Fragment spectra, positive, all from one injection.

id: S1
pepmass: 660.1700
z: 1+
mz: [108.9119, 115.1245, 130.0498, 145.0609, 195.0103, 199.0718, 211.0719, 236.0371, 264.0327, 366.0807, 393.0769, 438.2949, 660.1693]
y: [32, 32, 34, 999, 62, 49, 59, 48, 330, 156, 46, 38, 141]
Ion formula probably C26H34N3O15S+. Estimated probability 0.68. tR 1.8 min.
Structure candidates for C26H33N3O15S [M+H]+, most likely first: NC(CCC(=O)NC(CSc1c(C=CC(=O)OC2CC(O)(C(=O)O)CC(O)C2O)ccc(O)c1O)C(=O)NCC(=O)O)C(=O)O (in silico), p=6% | NC(CCC(=O)NC(CSc1cc(C=CC(=O)OC2CC(O)(C(=O)O)CC(O)C2O)cc(O)c1O)C(=O)NCC(=O)O)C(=O)O (in silico), p=4% | not listed, p=90%
Annotated peaks: 660.1693 C26H34N3O15S+ (precursor) | 393.0769 C13H17N2O12+ | 264.0327 C12H10NO4S+ | 211.0719 C9H11N2O4+ | 199.0718 C8H11N2O4+ | 195.0103 C9H7O3S+ | 145.0609 C5H9N2O3+

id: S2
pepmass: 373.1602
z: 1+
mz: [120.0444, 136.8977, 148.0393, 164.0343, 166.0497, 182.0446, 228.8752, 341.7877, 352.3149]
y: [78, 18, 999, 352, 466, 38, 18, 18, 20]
Candidate ion formulas, none certain: C16H25N2O8+, score 0.64. Top candidate: [M+H]+ of C16H24N2O8. If C16H25N2O8+: peaks explained: 166.0497 C8H8NO3+, 164.0343 C8H6NO3+, 148.0393 C8H6NO2+, 120.0444 C7H6NO+. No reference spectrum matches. tR 1.8 min.

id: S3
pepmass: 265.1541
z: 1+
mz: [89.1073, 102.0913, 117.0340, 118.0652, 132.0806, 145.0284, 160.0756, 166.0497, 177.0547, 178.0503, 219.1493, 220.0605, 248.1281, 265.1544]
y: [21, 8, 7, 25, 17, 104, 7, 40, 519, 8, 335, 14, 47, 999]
[M+H]+ of C14H20N2O3, probably Feruloylputrescine, COc1cc(C=CC(=O)NCCCCN)ccc1O. Estimated probability 0.75. tR 1.8 min.
Structure candidates for C14H20N2O3 [M+H]+, most likely first: Feruloylputrescine, COc1cc(C=CC(=O)NCCCCN)ccc1O, p=75% | not listed, p=25%
Annotated peaks: 265.1544 C14H21N2O3+ (precursor) | 248.1281 C14H18NO3+ (NH3 lost) | 219.1493 C13H19N2O+ (CH2O2 lost) | 177.0547 C10H9O3+ feruloyl acylium | 166.0497 C8H8NO3+ (C6H13N lost) | 145.0284 C9H5O2+ | 118.0652 C8H8N+ | 89.1073 C4H13N2+ (*NCCCCN)

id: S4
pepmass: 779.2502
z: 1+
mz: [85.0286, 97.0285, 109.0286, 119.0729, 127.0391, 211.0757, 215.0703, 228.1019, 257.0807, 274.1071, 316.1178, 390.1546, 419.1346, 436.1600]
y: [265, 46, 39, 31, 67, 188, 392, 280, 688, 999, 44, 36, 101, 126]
Low-mass fragments fit 127.0391 C6H7O3+, 85.0286 C4H5O2+. Formula: undetermined. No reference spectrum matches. tR 1.8 min.

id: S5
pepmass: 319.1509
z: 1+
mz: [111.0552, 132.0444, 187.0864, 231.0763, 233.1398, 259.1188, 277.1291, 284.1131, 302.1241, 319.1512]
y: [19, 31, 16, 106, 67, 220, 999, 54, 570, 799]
Ion formula probably C14H19N6O3+. Estimated probability 0.77. tR 1.8 min.
Annotated peaks: 319.1512 C14H19N6O3+ (precursor) | 302.1241 C14H16N5O3+ (NH3 lost) | 277.1291 C13H17N4O3+ (CH2N2 lost) | 259.1188 C13H15N4O2+ (CH4N2O lost) | 233.1398 C12H17N4O+ (C2H2N2O2 lost) | 231.0763 C12H11N2O3+ (C2H8N4 lost)

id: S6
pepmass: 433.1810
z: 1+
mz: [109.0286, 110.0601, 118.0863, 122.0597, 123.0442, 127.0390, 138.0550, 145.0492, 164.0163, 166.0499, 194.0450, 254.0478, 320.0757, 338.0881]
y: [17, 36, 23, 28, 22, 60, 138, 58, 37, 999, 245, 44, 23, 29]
Low-mass fragments fit 138.0550 C7H8NO2+, 127.0390 C6H7O3+. Candidate ion formulas, none certain: C18H29N2O10+, score 0.43. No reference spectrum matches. tR 1.9 min.

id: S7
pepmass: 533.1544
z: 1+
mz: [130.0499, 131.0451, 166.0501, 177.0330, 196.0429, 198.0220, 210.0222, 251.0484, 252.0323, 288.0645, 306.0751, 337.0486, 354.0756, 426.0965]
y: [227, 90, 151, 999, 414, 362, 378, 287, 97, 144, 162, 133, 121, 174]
C20H29N4O11S+; most likely C20H28N4O11S as [M+H]+. No structure assigned. Estimated probability 0.81. tR 1.9 min.
Annotated peaks: 426.0965 C17H20N3O8S+ | 354.0756 C14H16N3O6S+ | 337.0486 C14H13N2O6S+ | 288.0645 C10H14N3O5S+ | 252.0323 C11H10NO4S+ | 210.0222 C9H8NO3S+ | 198.0220 C8H8NO3S+ | 196.0429 C9H10NO2S+ | 166.0501 C8H8NO3+ | 131.0451 C4H7N2O3+ | 130.0499 C5H8NO3+

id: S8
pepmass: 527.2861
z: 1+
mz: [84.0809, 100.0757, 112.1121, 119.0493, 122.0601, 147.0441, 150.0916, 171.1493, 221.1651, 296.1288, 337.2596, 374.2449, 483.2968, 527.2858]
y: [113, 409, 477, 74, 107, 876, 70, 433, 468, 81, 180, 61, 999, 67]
C28H39N4O6+; most likely C28H38N4O6 as [M+H]+. No structure assigned. Estimated probability 0.76. tR 1.9 min.
Annotated peaks: 527.2858 C28H39N4O6+ (precursor) | 483.2968 C27H39N4O4+ (CO2 lost) | 374.2449 C21H32N3O3+ | 296.1288 C18H18NO3+ | 221.1651 C13H21N2O+ | 171.1493 C9H19N2O+ | 150.0916 C9H12NO+ | 147.0441 C9H7O2+ | 122.0601 C7H8NO+ | 119.0493 C8H7O+ | 112.1121 C7H14N+ | 100.0757 C5H10NO+ | 84.0809 C5H10N+

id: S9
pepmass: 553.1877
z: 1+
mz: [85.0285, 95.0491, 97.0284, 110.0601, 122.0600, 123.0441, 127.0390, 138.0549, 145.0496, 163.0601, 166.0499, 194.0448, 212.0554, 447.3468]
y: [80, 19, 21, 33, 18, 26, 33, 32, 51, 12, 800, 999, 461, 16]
Tentatively DIBOA dihexose, COc1ccc2c(c1)OC(OC1OC(CO)C(O)C(OC3OC(CO)C(O)C(O)C3O)C1O)C(=O)N2O or a related isomer (C21H29NO15, [M+NH4]+). Class: Benzoxazines. Estimated probability 0.53. tR 1.9 min.
Structure candidates for C21H29NO15 [M+NH4]+, most likely first: DIBOA dihexose, COc1ccc2c(c1)OC(OC1OC(CO)C(O)C(OC3OC(CO)C(O)C(O)C3O)C1O)C(=O)N2O, p=26% | COc1ccc2c(c1)OC(OC1OC(CO)C(O)C(O)C1O)C(=O)N2OC1OC(CO)C(O)C(O)C1O, p=13% | COc1ccc2c(c1)OC(OC1OC(COC3OC(CO)C(O)C(O)C3O)C(O)C(O)C1O)C(=O)N2O (in silico), p=5% | COc1ccc2c(c1)OC(OC1OC(CO)C(OC3OC(CO)C(O)C(O)C3O)C(O)C1O)C(=O)N2O (in silico), p=3% | DIMBOA + O-Hex-Hex, COc1ccc2c(c1)OC(OC1OC(CO)C(O)C(O)C1OC1OC(CO)C(O)C(O)C1O)C(=O)N2O (in silico), p=3% | not listed, p=50%
Annotated peaks: 212.0554 C9H10NO5+ | 194.0448 C9H8NO4+ | 166.0499 C8H8NO3+ | 145.0496 C6H9O4+ | 85.0285 C4H5O2+

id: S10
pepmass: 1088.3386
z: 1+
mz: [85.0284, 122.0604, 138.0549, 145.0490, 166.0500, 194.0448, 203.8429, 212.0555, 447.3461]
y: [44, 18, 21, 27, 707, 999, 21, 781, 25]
C42H62N3O30+; most likely C21H29NO15 as [2M+NH4]+. No structure assigned. Class: Benzoxazines. Another ion of the same compound would help confirm this. Estimated probability 0.89. tR 1.9 min.
Annotated peaks: 212.0555 C9H10NO5+ | 194.0448 C9H8NO4+ | 166.0500 C8H8NO3+ | 85.0284 C4H5O2+

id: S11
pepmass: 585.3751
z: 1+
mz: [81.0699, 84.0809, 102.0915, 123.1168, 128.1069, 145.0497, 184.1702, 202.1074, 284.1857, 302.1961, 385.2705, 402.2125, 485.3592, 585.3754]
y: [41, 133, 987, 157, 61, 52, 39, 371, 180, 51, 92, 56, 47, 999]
Ion formula probably C30H53N2O9+. Estimated probability 0.69. tR 2.0 min.
Structure candidates for C30H52N2O9 [M+H]+, most likely first: CC1(C)CC(OC(=O)CCC(=O)OC2CC(C)(C)N(CCOC(=O)CCC(=O)O)C(C)(C)C2)CC(C)(C)N1CCO (in silico), p=10% | not listed, p=90%
Annotated peaks: 585.3754 C30H53N2O9+ (precursor) | 485.3592 C26H49N2O6+ | 402.2125 C19H32NO8+ | 385.2705 C20H37N2O5+ | 302.1961 C15H28NO5+ | 284.1857 C15H26NO4+ | 202.1074 C9H16NO4+ | 145.0497 C6H9O4+ | 128.1069 C7H14NO+ | 123.1168 C9H15+ | 102.0915 C5H12NO+ | 84.0809 C5H10N+ | 81.0699 C6H9+

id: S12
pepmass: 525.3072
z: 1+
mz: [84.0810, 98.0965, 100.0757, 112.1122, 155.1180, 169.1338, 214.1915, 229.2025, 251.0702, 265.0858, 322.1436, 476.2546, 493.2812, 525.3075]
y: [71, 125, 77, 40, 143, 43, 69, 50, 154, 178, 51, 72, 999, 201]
C29H41N4O5+; most likely C29H40N4O5 as [M+H]+. No structure assigned. Estimated probability 0.85. tR 2.0 min.
Annotated peaks: 525.3075 C29H41N4O5+ (precursor) | 493.2812 C28H37N4O4+ (CH4O lost) | 476.2546 C28H34N3O4+ (CH7NO lost) | 322.1436 C20H20NO3+ | 265.0858 C17H13O3+ | 251.0702 C16H11O3+ | 229.2025 C11H25N4O+ | 214.1915 C11H24N3O+ | 169.1338 C9H17N2O+ | 155.1180 C8H15N2O+ | 100.0757 C5H10NO+ | 98.0965 C6H12N+ | 84.0810 C5H10N+

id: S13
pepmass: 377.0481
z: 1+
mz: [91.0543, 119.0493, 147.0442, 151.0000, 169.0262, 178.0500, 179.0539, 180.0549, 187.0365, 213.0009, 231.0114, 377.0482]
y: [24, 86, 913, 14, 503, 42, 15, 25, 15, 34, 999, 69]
Tentatively O=C(O)CC(O)(C(=O)O)C(OC(=O)C=Cc1ccc(O)cc1)C(=O)O (C15H14O10, [M+Na]+). Estimated probability 0.61. tR 2.0 min.
Structure candidates for C15H14O10 [M+Na]+, most likely first: O=C(O)CC(O)(C(=O)O)C(OC(=O)C=Cc1ccc(O)cc1)C(=O)O, p=61% | not listed, p=39%
Annotated peaks: 377.0482 C15H14NaO10+ (precursor) | 231.0114 C6H8NaO8+ | 169.0262 C9H6NaO2+ | 147.0442 C9H7O2+ | 119.0493 C8H7O+

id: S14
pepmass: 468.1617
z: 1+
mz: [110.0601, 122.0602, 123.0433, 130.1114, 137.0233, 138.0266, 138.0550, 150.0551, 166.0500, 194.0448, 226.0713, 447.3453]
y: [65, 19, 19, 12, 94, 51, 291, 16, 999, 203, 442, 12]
Ion formula probably C20H26N3O10+. Another ion of the same compound would help confirm this. Estimated probability 0.61. tR 2.0 min.
Annotated peaks: 226.0713 C10H12NO5+ | 194.0448 C9H8NO4+ | 166.0500 C8H8NO3+ | 138.0550 C7H8NO2+ | 137.0233 C7H5O3+ | 110.0601 C6H8NO+

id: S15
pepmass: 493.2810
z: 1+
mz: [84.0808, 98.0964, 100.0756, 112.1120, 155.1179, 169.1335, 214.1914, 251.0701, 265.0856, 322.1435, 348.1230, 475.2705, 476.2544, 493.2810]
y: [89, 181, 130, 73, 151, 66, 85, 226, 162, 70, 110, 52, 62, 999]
Tentatively O=C1C2c3cc(ccc3OC2c2ccc(O)cc2)C2CC(O)=NCCCN1CCCCNCCCN2 or a related isomer (C28H36N4O4, [M+H]+). Estimated probability 0.50. tR 2.0 min.
Structure candidates for C28H36N4O4 [M+H]+, most likely first: O=C1C2c3cc(ccc3OC2c2ccc(O)cc2)C2CC(O)=NCCCN1CCCCNCCCN2, p=28% | O=C1CC2NCCCNCCCCN(CCCN1)C(=O)C=Cc1ccc(O)c(c1)Oc1ccc2cc1, p=17% | O=C1CC2NCCCCNCCCN(CCCN1)C(=O)C1c3cc2ccc3OC1c1ccc(O)cc1, p=5% | O=C1CC2NCCCNCCCCN(CCCN1)C(=O)C1c3c(cccc32)OC1c1ccc(O)cc1, p=4% | not listed, p=46%
Annotated peaks: 493.2810 C28H37N4O4+ (precursor) | 476.2544 C28H34N3O4+ (NH3 lost) | 475.2705 C28H35N4O3+ (H2O lost) | 348.1230 C21H18NO4+ | 322.1435 C20H20NO3+ | 265.0856 C17H13O3+ | 251.0701 C16H11O3+ | 214.1914 C11H24N3O+ | 169.1335 C9H17N2O+ | 155.1179 C8H15N2O+ | 112.1120 C7H14N+ | 100.0756 C5H10NO+ | 98.0964 C6H12N+ | 84.0808 C5H10N+

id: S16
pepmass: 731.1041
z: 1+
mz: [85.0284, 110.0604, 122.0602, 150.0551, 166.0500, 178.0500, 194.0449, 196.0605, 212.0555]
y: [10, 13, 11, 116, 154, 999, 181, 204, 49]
The ion is C30H28NaO20+. This scan alone may not settle the call. Some main peaks are unassigned, so the spectrum may be mixed. tR 2.0 min.

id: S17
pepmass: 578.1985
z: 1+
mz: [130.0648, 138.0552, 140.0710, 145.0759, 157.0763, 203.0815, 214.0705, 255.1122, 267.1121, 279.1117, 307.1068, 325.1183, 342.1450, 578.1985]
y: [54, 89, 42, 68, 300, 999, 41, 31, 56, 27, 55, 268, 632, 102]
Low-mass fragments fit 157.0763 C10H9N2+, 145.0759 C9H9N2+, 138.0552 C7H8NO2+, 130.0648 C9H8N+. Candidate ion formulas, none certain: C26H32N3O12+, score 0.46; C18H38N5O12P2+, score 0.16. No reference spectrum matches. tR 2.1 min.

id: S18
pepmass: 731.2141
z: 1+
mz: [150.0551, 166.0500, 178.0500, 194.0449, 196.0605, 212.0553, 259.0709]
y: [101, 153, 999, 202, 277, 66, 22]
Candidate ion formulas, none certain: C30H39N2O19+, score 0.50. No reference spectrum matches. tR 2.1 min.

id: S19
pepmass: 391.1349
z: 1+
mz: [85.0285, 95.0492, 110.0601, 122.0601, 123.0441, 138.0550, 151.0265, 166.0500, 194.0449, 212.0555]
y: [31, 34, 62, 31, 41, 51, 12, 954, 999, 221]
[M+NH4]+ of C15H19NO10; probably DIMBOA + O-Hex, COc1ccc2c(c1)OC(OC1OC(CO)C(O)C(O)C1O)C(=O)N2O or a near isomer. Class: Organooxygen compounds. Estimated probability 0.90. tR 2.1 min.
Structure candidates for C15H19NO10 [M+NH4]+, most likely first: DIMBOA + O-Hex, COc1ccc2c(c1)OC(OC1OC(CO)C(O)C(O)C1O)C(=O)N2O, p=90% | not listed, p=10%
Annotated peaks: 212.0555 C9H10NO5+ | 194.0449 C9H8NO4+ | 166.0500 C8H8NO3+ | 138.0550 C7H8NO2+ | 123.0441 C7H7O2+ | 110.0601 C6H8NO+

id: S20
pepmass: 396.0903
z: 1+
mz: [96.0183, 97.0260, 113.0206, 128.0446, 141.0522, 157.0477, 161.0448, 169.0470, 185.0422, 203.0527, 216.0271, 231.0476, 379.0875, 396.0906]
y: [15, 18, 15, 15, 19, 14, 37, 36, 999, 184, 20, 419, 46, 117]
[M+Na]+ of C15H19NO10; probably DIMBOA + O-Hex, COc1ccc2c(c1)OC(OC1OC(CO)C(O)C(O)C1O)C(=O)N2O or a near isomer. Estimated probability 0.86. tR 2.1 min.
Structure candidates for C15H19NO10 [M+Na]+, most likely first: DIMBOA + O-Hex, COc1ccc2c(c1)OC(OC1OC(CO)C(O)C(O)C1O)C(=O)N2O, p=86% | not listed, p=14%
Annotated peaks: 396.0906 C15H19NNaO10+ (precursor) | 231.0476 C7H12NaO7+ | 203.0527 C6H12NaO6+ | 185.0422 C6H10NaO5+

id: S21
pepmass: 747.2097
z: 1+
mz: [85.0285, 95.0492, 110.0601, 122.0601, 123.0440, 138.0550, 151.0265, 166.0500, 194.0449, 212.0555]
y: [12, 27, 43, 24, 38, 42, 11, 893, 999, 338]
Ion formula probably C30H39N2O20+. Estimated probability 0.88. tR 2.1 min.
Structure candidates for C15H19NO10 [2M+H]+, most likely first: DIMBOA + O-Hex, COc1ccc2c(c1)OC(OC1OC(CO)C(O)C(O)C1O)C(=O)N2O, p=30% | not listed, p=70%
Annotated peaks: 212.0555 C9H10NO5+ | 194.0449 C9H8NO4+ | 166.0500 C8H8NO3+ | 138.0550 C7H8NO2+ | 110.0601 C6H8NO+

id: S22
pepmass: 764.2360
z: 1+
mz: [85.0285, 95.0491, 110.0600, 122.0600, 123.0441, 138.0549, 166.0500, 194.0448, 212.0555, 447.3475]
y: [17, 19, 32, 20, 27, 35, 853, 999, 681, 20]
Tentatively DIMBOA + O-Hex, COc1ccc2c(c1)OC(OC1OC(CO)C(O)C(O)C1O)C(=O)N2O or a related isomer (C15H19NO10, [2M+NH4]+). Another ion of the same compound would help confirm this. Estimated probability 0.51. tR 2.1 min.
Annotated peaks: 212.0555 C9H10NO5+ | 194.0448 C9H8NO4+ | 166.0500 C8H8NO3+

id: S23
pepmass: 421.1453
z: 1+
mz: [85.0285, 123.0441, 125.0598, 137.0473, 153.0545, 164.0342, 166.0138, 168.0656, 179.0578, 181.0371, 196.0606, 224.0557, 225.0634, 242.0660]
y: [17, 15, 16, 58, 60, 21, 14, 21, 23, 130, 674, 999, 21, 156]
[M+NH4]+ of C16H21NO11; probably COc1ccc2c(c1OC)OC(OC1OC(CO)C(O)C(O)C1O)C(=O)N2O or a near isomer. Class: Organooxygen compounds. Estimated probability 0.72. tR 2.1 min.
Structure candidates for C16H21NO11 [M+NH4]+, most likely first: COc1ccc2c(c1OC)OC(OC1OC(CO)C(O)C(O)C1O)C(=O)N2O, p=72% | not listed, p=28%
Annotated peaks: 242.0660 C10H12NO6+ | 224.0557 C10H10NO5+ | 196.0606 C9H10NO4+ | 181.0371 C8H7NO4+• | 153.0545 C8H9O3+

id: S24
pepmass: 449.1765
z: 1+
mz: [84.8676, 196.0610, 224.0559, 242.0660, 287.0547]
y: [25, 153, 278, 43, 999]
C18H29N2O11+; most likely C18H25NO11 as [M+NH4]+. No structure assigned. This scan alone may not settle the call. Estimated probability 0.70. tR 2.1 min.
Annotated peaks: 287.0547 C15H11O6+ | 242.0660 C10H12NO6+ | 224.0559 C10H10NO5+ | 196.0610 C9H10NO4+

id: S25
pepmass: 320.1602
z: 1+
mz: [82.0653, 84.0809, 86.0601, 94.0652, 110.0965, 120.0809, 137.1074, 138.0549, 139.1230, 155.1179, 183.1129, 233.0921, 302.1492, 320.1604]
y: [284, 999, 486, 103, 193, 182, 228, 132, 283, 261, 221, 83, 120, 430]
Ion formula probably C16H22N3O4+. This scan alone may not settle the call. Estimated probability 0.58. tR 2.2 min.
Structure candidates for C16H21N3O4 [M+H]+, most likely first: Gly-Phe-Pro, NCC(=O)NC(Cc1ccccc1)C(=O)N1CCCC1C(=O)O, p=18% | Gly-Pro-Phe, NCC(=O)N1CCCC1C(=O)NC(Cc1ccccc1)C(=O)O, p=8% | not listed, p=74%
Annotated peaks: 320.1604 C16H22N3O4+ (precursor) | 302.1492 C16H20N3O3+ (H2O lost) | 233.0921 C12H13N2O3+ (C4H9NO lost) | 183.1129 C9H15N2O2+ | 155.1179 C8H15N2O+ | 139.1230 C8H15N2+ | 138.0549 C7H8NO2+ | 137.1074 C8H13N2+ | 120.0809 C8H10N+ | 110.0965 C7H12N+ | 94.0652 C6H8N+ | 86.0601 C4H8NO+ | 84.0809 C5H10N+ | 82.0653 C5H8N+

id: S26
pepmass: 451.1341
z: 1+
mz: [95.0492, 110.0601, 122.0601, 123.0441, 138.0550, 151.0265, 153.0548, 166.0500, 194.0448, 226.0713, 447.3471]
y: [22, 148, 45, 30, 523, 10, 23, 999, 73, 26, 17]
Ion formula probably C20H23N2O10+. Estimated probability 0.72. tR 2.2 min.
Structure candidates for C10H11NO5 [2M+H]+, most likely first: HDMBOA, COc1ccc2c(c1)OC(O)C(=O)N2OC, p=30% | 4-hydroxy-2,7-dimethoxy-1,4-benzoxazin-3-one, COc1ccc2c(c1)OC(OC)C(=O)N2O, p=14% | not listed, p=56%
Annotated peaks: 194.0448 C9H8NO4+ | 166.0500 C8H8NO3+ | 138.0550 C7H8NO2+ | 122.0601 C7H8NO+ | 110.0601 C6H8NO+

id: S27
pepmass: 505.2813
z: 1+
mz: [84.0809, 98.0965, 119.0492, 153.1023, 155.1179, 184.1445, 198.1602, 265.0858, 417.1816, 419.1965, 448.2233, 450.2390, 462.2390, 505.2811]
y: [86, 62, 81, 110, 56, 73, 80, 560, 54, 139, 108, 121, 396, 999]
C29H37N4O4+; most likely C29H36N4O4 as [M+H]+. No structure assigned. Estimated probability 0.72. tR 2.2 min.
Annotated peaks: 505.2811 C29H37N4O4+ (precursor) | 462.2390 C27H32N3O4+ (C2H5N lost) | 450.2390 C26H32N3O4+ (C3H5N lost) | 448.2233 C26H30N3O4+ (C3H7N lost) | 419.1965 C25H27N2O4+ (C4H10N2 lost) | 417.1816 C25H25N2O4+ (C4H12N2 lost) | 265.0858 C17H13O3+ | 198.1602 C10H20N3O+ | 184.1445 C9H18N3O+ | 155.1179 C8H15N2O+ | 153.1023 C8H13N2O+ | 119.0492 C8H7O+ | 98.0965 C6H12N+ | 84.0809 C5H10N+

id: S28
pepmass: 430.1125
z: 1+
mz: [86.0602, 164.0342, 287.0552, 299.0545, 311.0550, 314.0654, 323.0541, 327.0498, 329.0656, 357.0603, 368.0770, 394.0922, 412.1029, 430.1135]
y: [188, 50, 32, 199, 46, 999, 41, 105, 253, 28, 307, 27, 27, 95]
Ion formula probably C21H20NO9+. This scan alone may not settle the call. Estimated probability 0.77. tR 2.3 min.
Annotated peaks: 430.1135 C21H20NO9+ (precursor) | 368.0770 C19H14NO7+ (C2H6O2 lost) | 329.0656 C17H13O7+ | 327.0498 C17H11O7+ | 323.0541 C18H11O6+ | 314.0654 C16H12NO6+ | 311.0550 C17H11O6+ | 299.0545 C16H11O6+ | 164.0342 C8H6NO3+ | 86.0602 C4H8NO+

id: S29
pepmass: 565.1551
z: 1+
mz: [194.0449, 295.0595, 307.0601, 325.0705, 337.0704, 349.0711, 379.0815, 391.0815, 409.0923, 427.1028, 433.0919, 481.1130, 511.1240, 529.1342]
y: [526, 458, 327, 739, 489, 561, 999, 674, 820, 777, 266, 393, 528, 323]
The ion is C26H29O14+. Class: Flavonoids. Estimated probability 1.00. tR 2.3 min.
Annotated peaks: 529.1342 C26H25O12+ (2 H2O lost) | 511.1240 C26H23O11+ (3 H2O lost) | 481.1130 C25H21O10+ (CH8O4 lost) | 433.0919 C24H17O8+ | 427.1028 C22H19O9+ | 337.0704 C19H13O6+ | 325.0705 C18H13O6+ | 307.0601 C18H11O5+ | 295.0595 C17H11O5+

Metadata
Organism or sample type: Zea mays, Bacillus subtilis
MS platform: Q-Exactive
Preparation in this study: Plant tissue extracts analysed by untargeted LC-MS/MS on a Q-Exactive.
This injection: material: sprout; time: time point T2
Title: Corn Time Laps II
